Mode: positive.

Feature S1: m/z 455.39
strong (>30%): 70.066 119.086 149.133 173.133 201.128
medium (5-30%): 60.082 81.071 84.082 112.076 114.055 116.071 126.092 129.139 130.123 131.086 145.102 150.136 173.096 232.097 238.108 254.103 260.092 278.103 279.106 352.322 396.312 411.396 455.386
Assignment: Fragments with one fitting formula: 173.133 C13H17+, 145.102 C11H13+, 131.086 C10H11+, 130.123 C7H16NO+, 129.139 C7H17N2+, 126.092 C7H12NO+, 119.086 C9H11+, 116.071 C5H10NO2+, 114.055 C5H8NO2+, 112.076 C6H10NO+, 84.082 C5H10N+, 81.071 C6H9+, 70.066 C4H8N+, 60.082 C3H10N+. Commonly read as 70.066 (proline immonium), though other structures fit. Retention time: 37.1 min.

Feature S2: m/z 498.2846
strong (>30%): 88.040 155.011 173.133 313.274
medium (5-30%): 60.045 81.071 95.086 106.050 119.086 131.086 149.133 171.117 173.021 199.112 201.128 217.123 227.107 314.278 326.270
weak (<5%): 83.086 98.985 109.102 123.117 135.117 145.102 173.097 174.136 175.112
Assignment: Fragments with one fitting formula: 173.133 C13H17+, 171.117 C13H15+, 131.086 C10H11+, 119.086 C9H11+, 106.050 C3H8NO3+, 95.086 C7H11+, 88.040 C3H6NO2+, 81.071 C6H9+, 60.045 C2H6NO+. Retention time: 37.1 min.

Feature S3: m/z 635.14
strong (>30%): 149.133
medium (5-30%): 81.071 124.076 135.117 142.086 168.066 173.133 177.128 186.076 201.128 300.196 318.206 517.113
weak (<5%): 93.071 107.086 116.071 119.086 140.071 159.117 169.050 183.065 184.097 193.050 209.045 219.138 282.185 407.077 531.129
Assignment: Fragments with one fitting formula: 173.133 C13H17+, 124.076 C7H10NO+, 81.071 C6H9+. Retention time: 37.1 min.

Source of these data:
Sample origin: Aspergillus aculeatus
Instrument: Q Exactive
Title: FAC-MS A terreus
